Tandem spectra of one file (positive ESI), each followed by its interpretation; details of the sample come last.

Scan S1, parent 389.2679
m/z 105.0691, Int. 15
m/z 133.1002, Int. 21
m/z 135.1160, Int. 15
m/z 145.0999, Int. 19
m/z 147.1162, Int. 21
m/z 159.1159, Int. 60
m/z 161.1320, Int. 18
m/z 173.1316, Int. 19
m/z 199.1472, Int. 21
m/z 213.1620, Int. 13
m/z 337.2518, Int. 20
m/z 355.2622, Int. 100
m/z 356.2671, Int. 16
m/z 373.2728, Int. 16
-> The ion is C24H37O4+. (p = 0.99). RT = 4.9 min.
Peak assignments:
  105.0691 C8H9+
  133.1002 C10H13+
  135.1160 C10H15+
  145.0999 C11H13+
  147.1162 C11H15+
  159.1159 C12H15+
  161.1320 C12H17+
  173.1316 C13H17+
  199.1472 C15H19+
  213.1620 C16H21+

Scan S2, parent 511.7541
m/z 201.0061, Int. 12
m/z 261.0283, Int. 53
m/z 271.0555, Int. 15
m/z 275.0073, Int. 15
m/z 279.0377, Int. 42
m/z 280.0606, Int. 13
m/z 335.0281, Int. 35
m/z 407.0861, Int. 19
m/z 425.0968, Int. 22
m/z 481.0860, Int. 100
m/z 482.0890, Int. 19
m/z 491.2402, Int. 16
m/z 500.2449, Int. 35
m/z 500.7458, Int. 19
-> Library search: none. No confident formula. RT = 5.3 min

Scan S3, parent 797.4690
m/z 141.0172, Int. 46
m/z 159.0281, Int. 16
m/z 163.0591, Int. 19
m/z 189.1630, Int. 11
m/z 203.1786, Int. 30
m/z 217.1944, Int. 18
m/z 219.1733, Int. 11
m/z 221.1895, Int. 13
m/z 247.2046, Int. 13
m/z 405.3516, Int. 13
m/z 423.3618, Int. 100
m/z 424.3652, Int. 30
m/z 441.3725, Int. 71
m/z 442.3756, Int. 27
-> Tentatively Soyasaponin III, CC1(C)CC(O)C2(C)CCC3(C)C(=CCC4C5(C)CCC(OC6OC(C(=O)O)C(O)C(O)C6OC6OC(CO)C(O)C(O)C6O)C(C)(CO)C5CCC43C)C2C1 or a related isomer (C42H68O14, [M+H]+). (p = 0.69). RT = 5.4 min.
Chance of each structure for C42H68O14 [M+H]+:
  Soyasaponin III, CC1(C)CC(O)C2(C)CCC3(C)C(=CCC4C5(C)CCC(OC6OC(C(=O)O)C(O)C(O)C6OC6OC(CO)C(O)C(O)C6O)C(C)(CO)C5CCC43C)C2C1 0.69
  CC1(C)CC2C3=CCC4C5(C)CCC(OC6OC(C(=O)O)C(O)C(O)C6OC6OC(CO)C(O)C(O)C6O)C(C)(CO)C5CCC4(C)C3(C)CCC2(C)CC1O 0.07
  not listed 0.24
Peak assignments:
  141.0172 C6H5O4+
  159.0281 C6H7O5+
  163.0591 C6H11O5+
  189.1630 C14H21+
  203.1786 C15H23+
  217.1944 C16H25+
  219.1733 C15H23O+
  221.1895 C15H25O+
  247.2046 C17H27O+
  423.3618 C30H47O+
  441.3725 C30H49O2+

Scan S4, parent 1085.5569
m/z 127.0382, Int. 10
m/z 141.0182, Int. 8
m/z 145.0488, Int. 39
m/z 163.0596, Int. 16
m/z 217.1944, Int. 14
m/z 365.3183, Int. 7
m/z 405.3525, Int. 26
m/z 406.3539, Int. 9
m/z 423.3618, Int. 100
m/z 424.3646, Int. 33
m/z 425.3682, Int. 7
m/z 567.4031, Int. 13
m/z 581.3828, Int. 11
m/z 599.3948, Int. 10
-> Tentatively CC1=C(O)C(=O)CC(OC2CC(C)(C)CC3C4=CCC5C6(C)CCC(OC7OC(C(=O)O)C(O)C(O)C7OC7OC(CO)C(O)C(O)C7OC7OC(CO)C(O)C(O)C7O)C(C)(CO)C6CCC5(C)C4(C)CCC23C)O1 or a related isomer (C54H84O22, [M+H]+). Likely class: Prenol lipids. (p = 0.70). RT = 5.5 min.
Chance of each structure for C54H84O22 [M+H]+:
  CC1=C(O)C(=O)CC(OC2CC(C)(C)CC3C4=CCC5C6(C)CCC(OC7OC(C(=O)O)C(O)C(O)C7OC7OC(CO)C(O)C(O)C7OC7OC(CO)C(O)C(O)C7O)C(C)(CO)C6CCC5(C)C4(C)CCC23C)O1 0.70
  CC1=C(O)C(=O)CC(OC23CCC(C)(C)CC2C2=CCC4C5(C)CCC(OC6OC(C(=O)O)C(O)C(O)C6OC6OC(CO)C(O)C(O)C6OC6OC(CO)C(O)C(O)C6O)C(C)(CO)C5CCC4(C)C2(C)CC3C)O1 0.07
  not listed 0.23
Peak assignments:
  127.0382 C6H7O3+
  141.0182 C6H5O4+
  145.0488 C6H9O4+
  163.0596 C6H11O5+
  217.1944 C16H25+
  365.3183 C27H41+
  405.3525 C23H49O5+
  423.3618 C30H47O+

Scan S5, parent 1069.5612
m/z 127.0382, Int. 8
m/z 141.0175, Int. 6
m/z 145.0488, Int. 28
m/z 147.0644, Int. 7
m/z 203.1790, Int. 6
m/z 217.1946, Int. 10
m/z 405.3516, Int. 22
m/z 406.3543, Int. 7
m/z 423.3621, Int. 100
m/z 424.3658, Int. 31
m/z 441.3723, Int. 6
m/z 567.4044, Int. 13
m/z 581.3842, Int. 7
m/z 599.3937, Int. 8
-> [M+H]+ of C54H84O21; probably Soyasaponin bg, CC1=C(O)C(=O)CC(OC2CC(C)(C)CC3C4=CCC5C6(C)CCC(OC7OC(C(=O)O)C(O)C(O)C7OC7OC(CO)C(O)C(O)C7OC7OC(C)C(O)C(O)C7O)C(C)(CO)C6CCC5(C)C4(C)CCC23C)O1 or a near isomer. (p = 0.72). RT = 5.6 min.
Chance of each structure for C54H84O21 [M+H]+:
  Soyasaponin bg, CC1=C(O)C(=O)CC(OC2CC(C)(C)CC3C4=CCC5C6(C)CCC(OC7OC(C(=O)O)C(O)C(O)C7OC7OC(CO)C(O)C(O)C7OC7OC(C)C(O)C(O)C7O)C(C)(CO)C6CCC5(C)C4(C)CCC23C)O1 0.72
  not listed 0.28
Peak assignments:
  127.0382 C6H7O3+
  141.0175 C6H5O4+
  145.0488 C6H9O4+
  147.0644 C6H11O4+
  203.1790 C15H23+
  217.1946 C16H25+
  423.3621 C30H47O+
  441.3723 C30H49O2+

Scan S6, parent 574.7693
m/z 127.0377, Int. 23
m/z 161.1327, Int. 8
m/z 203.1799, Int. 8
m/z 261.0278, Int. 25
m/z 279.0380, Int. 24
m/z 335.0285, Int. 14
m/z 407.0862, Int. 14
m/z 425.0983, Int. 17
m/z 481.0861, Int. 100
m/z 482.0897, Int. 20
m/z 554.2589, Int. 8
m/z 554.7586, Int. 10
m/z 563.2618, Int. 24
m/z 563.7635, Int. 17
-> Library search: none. No confident formula. Small ions: 161.1327 C12H17+. RT = 5.6 min

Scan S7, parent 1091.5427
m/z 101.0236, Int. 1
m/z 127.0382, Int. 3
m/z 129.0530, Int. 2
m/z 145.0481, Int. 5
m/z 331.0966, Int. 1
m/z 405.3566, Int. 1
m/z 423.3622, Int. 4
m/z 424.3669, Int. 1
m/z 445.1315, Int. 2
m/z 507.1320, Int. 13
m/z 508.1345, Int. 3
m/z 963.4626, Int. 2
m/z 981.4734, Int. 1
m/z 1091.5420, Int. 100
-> [M+Na]+ of C54H84O21; probably Soyasaponin bg, CC1=C(O)C(=O)CC(OC2CC(C)(C)CC3C4=CCC5C6(C)CCC(OC7OC(C(=O)O)C(O)C(O)C7OC7OC(CO)C(O)C(O)C7OC7OC(C)C(O)C(O)C7O)C(C)(CO)C6CCC5(C)C4(C)CCC23C)O1 or a near isomer. (p = 0.80). RT = 5.6 min.
Chance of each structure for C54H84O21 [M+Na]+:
  Soyasaponin bg, CC1=C(O)C(=O)CC(OC2CC(C)(C)CC3C4=CCC5C6(C)CCC(OC7OC(C(=O)O)C(O)C(O)C7OC7OC(CO)C(O)C(O)C7OC7OC(C)C(O)C(O)C7O)C(C)(CO)C6CCC5(C)C4(C)CCC23C)O1 0.80
  not listed 0.20
Peak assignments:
  101.0236 C4H5O3+
  127.0382 C6H7O3+
  129.0530 C6H9O3+
  145.0481 C6H9O4+
  405.3566 C23H49O5+
  423.3622 C30H47O+
  1091.5420 precursor

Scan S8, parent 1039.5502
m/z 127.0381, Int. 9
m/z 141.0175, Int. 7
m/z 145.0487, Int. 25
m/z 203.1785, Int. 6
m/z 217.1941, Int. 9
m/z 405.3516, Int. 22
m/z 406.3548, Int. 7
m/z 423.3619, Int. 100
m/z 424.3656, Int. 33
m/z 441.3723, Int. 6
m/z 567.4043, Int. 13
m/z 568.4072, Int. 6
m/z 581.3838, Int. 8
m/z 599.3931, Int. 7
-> [M+H]+ of C53H82O20; probably 3-Rha(1-2)Ara(1-2)GluA-22-DDMP Soyasaponenol B (NMR), CC1=C(O)C(=O)CC(OC2CC(C)(C)CC3C4=CCC5C6(C)CCC(OC7OC(C(=O)O)C(O)C(O)C7OC7OCC(O)C(O)C7OC7OC(C)C(O)C(O)C7O)C(C)(CO)C6CCC5(C)C4(C)CCC23C)O1 or a near isomer. (p = 0.80). RT = 5.7 min.
Chance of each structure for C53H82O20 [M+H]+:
  3-Rha(1-2)Ara(1-2)GluA-22-DDMP Soyasaponenol B (NMR), CC1=C(O)C(=O)CC(OC2CC(C)(C)CC3C4=CCC5C6(C)CCC(OC7OC(C(=O)O)C(O)C(O)C7OC7OCC(O)C(O)C7OC7OC(C)C(O)C(O)C7O)C(C)(CO)C6CCC5(C)C4(C)CCC23C)O1 0.80
  not listed 0.20
Peak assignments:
  127.0381 C6H7O3+
  141.0175 C6H5O4+
  145.0487 C6H9O4+
  203.1785 C15H23+
  217.1941 C16H25+
  423.3619 C30H47O+
  441.3723 C30H49O2+

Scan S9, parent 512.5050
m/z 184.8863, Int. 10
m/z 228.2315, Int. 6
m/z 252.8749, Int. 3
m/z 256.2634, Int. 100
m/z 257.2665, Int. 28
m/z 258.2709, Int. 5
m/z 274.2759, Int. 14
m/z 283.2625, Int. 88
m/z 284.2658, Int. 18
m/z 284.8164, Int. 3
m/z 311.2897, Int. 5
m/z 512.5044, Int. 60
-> The ion is C32H66NO3+. A better scan would help confirm this. (p = 0.90). RT = 8.9 min.
Peak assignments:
  228.2315 C14H30NO+
  256.2634 C16H34NO+
  283.2625 C18H35O2+
  512.5044 precursor

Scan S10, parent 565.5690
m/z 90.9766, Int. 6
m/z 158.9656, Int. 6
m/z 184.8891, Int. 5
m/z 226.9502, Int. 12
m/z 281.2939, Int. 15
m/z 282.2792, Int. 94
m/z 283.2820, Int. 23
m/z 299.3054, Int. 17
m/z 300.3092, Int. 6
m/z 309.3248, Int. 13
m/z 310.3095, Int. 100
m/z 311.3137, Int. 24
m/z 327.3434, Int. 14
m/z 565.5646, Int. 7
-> [M+H]+ of C36H72N2O2; probably N-[2-(hexadecanoylamino)ethyl]octadecanamide, CCCCCCCCCCCCCCCCCC(=O)NCCNC(=O)CCCCCCCCCCCCCCC or a near isomer. (p = 0.71). RT = 9.5 min.
Chance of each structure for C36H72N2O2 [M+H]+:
  N-[2-(hexadecanoylamino)ethyl]octadecanamide, CCCCCCCCCCCCCCCCCC(=O)NCCNC(=O)CCCCCCCCCCCCCCC 0.71
  not listed 0.29
Peak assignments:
  281.2939 C18H37N2+
  282.2792 C18H36NO+
  299.3054 C18H39N2O+
  309.3248 C20H41N2+
  310.3095 C20H40NO+
  565.5646 precursor

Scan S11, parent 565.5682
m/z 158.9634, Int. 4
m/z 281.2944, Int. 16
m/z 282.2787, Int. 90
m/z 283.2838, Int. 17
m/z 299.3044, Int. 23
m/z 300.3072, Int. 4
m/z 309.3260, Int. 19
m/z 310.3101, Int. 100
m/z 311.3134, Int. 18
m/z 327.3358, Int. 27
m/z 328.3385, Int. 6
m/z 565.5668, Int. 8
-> [M+H]+ of C36H72N2O2; probably N-[2-(hexadecanoylamino)ethyl]octadecanamide, CCCCCCCCCCCCCCCCCC(=O)NCCNC(=O)CCCCCCCCCCCCCCC or a near isomer. Likely class: Fatty Acyls. (p = 0.73). RT = 9.6 min.
Chance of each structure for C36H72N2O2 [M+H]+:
  N-[2-(hexadecanoylamino)ethyl]octadecanamide, CCCCCCCCCCCCCCCCCC(=O)NCCNC(=O)CCCCCCCCCCCCCCC 0.73
  not listed 0.27
Peak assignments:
  281.2944 C18H37N2+
  282.2787 C18H36NO+
  299.3044 C18H39N2O+
  309.3260 C20H41N2+
  310.3101 C20H40NO+
  327.3358 C20H43N2O+
  565.5668 precursor

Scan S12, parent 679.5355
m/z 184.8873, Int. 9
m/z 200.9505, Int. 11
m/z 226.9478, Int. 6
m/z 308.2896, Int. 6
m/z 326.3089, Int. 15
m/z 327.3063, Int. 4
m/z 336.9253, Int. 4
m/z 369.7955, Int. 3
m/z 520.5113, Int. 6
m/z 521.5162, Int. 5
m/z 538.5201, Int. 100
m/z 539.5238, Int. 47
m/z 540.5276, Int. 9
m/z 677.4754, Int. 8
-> A weak lead: PE-Cer 34:0;O3, C36H75N2O7P, [M+H]+. (p = 0.62). RT = 9.6 min

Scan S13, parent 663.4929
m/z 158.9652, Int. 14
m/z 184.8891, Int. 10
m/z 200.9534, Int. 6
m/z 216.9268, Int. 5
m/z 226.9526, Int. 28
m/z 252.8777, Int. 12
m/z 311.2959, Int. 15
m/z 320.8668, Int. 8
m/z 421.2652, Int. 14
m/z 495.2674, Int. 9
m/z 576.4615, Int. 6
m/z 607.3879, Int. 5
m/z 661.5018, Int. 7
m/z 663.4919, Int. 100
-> The ion is C36H68N2NaO7+. A better scan would help confirm this. RT = 9.8 min

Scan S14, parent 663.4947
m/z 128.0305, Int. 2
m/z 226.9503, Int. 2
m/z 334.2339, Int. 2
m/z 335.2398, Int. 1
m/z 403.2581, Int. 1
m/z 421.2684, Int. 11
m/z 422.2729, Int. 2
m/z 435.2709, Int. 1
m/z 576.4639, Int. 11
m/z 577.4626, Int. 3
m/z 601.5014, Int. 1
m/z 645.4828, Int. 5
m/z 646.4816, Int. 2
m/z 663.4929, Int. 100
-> Tentatively Topostin D (D640), CCCCCCCCCCCCCC(CC(=O)NCC(=O)NC(CO)C(=O)O)OC(=O)CCCCCCCCCCCC(C)C or a related isomer (C36H68N2O7, [M+Na]+). RT = 9.8 min

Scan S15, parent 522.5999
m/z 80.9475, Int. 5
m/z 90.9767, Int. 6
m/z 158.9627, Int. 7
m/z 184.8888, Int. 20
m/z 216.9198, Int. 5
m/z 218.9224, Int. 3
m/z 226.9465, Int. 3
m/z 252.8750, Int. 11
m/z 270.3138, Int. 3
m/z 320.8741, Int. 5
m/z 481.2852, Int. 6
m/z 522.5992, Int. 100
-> Likely inorganic or metal-containing ion. (p = 0.80). RT = 10.0 min

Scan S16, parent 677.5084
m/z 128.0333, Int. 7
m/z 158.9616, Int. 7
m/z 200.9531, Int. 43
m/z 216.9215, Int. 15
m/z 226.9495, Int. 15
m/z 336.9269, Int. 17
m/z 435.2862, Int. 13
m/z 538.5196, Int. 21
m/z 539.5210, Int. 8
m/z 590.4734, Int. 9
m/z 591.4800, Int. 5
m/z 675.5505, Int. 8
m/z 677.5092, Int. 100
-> The ion is C37H70N2NaO7+. A better scan would help confirm this. RT = 10.1 min

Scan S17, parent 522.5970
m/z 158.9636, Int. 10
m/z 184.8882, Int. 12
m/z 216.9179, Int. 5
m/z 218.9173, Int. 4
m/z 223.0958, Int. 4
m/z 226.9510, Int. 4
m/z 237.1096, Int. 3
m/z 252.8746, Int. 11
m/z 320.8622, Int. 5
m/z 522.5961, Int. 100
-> Likely inorganic or metal-containing ion. (p = 0.80). RT = 10.1 min

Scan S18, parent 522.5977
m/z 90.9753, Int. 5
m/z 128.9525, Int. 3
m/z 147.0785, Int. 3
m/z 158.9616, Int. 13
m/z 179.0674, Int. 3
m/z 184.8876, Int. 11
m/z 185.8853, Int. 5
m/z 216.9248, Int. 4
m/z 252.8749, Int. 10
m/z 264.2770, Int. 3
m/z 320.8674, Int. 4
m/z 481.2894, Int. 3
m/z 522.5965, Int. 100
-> Likely inorganic or metal-containing ion. (p = 0.80). RT = 10.2 min

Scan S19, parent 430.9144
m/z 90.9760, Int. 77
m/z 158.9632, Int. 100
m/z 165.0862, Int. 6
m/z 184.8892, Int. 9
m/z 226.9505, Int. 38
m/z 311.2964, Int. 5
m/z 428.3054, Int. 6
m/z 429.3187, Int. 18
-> Probably not a sample metabolite as such: salt cluster ion, C6H6O12Na7+. (p = 0.84). RT = 10.2 min

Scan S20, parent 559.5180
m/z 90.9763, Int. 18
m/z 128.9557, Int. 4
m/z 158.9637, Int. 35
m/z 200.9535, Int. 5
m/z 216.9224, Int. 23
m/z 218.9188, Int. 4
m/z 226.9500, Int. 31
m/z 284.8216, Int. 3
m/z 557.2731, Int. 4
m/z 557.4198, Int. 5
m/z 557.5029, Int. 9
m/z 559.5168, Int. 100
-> Likely inorganic or metal-containing ion. (p = 0.80). RT = 10.3 min

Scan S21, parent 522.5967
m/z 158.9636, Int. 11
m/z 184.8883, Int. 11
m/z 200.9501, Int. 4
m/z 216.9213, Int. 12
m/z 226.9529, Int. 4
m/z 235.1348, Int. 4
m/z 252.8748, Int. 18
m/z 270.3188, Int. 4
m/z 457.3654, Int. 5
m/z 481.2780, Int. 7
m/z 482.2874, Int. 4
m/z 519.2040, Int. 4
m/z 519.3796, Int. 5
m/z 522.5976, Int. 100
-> Likely inorganic or metal-containing ion. (p = 0.80). RT = 10.3 min

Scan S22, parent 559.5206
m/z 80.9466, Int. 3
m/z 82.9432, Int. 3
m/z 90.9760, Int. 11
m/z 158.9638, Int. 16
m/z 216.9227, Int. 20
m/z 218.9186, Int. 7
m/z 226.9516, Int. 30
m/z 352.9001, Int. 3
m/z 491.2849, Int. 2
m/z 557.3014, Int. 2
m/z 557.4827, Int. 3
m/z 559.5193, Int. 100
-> Likely inorganic or metal-containing ion. (p = 0.80). RT = 10.4 min

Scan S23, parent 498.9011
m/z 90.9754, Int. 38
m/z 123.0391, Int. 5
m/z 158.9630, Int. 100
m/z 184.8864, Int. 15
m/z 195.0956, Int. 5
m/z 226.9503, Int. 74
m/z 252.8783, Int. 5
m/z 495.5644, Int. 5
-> Probably not a sample metabolite as such: salt cluster ion, C7H3O10F6Na6+. (p = 0.96). RT = 10.4 min

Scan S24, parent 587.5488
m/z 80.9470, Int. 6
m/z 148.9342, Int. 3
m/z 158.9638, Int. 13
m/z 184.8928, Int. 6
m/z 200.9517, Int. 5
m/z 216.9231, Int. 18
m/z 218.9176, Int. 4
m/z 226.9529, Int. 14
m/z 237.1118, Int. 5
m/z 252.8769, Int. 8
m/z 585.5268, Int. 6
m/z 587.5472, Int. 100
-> Likely inorganic or metal-containing ion. (p = 0.80). RT = 10.4 min

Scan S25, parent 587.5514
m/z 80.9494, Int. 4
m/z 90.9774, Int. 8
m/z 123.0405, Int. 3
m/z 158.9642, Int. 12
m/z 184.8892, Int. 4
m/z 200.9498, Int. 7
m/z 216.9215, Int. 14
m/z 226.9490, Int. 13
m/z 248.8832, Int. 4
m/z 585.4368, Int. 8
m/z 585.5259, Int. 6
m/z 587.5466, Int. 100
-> Likely inorganic or metal-containing ion. (p = 0.80). RT = 10.5 min

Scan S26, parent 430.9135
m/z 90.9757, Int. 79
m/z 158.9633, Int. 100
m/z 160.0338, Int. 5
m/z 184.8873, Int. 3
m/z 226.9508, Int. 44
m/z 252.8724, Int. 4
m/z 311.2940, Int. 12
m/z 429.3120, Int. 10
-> Probably not a sample metabolite as such: salt cluster ion, C6H6O12Na7+. (p = 0.84). RT = 10.8 min

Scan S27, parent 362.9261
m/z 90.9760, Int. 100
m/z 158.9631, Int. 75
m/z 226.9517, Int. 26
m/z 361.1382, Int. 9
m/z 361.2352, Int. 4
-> Likely inorganic or metal-containing ion. (p = 0.80). RT = 10.8 min

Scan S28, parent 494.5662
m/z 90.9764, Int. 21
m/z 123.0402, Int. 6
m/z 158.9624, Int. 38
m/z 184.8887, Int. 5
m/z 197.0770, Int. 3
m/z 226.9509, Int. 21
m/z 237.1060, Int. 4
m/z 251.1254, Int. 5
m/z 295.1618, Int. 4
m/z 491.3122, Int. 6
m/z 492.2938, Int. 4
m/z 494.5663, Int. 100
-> Likely inorganic or metal-containing ion. A better scan would help confirm this. (p = 0.72). RT = 10.9 min

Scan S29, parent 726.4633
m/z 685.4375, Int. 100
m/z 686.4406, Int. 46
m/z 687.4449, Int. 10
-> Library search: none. Ranked ion formulas (unconfirmed): C35H68NO14+ (score 0.13, explains 100%). RT = 10.9 min

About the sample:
Species: Mus musculus
Mass spectrometer: maXis
Treatment: Salmonella infection
Material: feces
Extract: 50% methanol
Health: healthy
Time: day 15
Sex: male
Method: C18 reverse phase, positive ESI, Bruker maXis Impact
Data set: SEED - Mouse Fecal Samples
Tags: mouse, fecal, CMI, SEED
MassIVE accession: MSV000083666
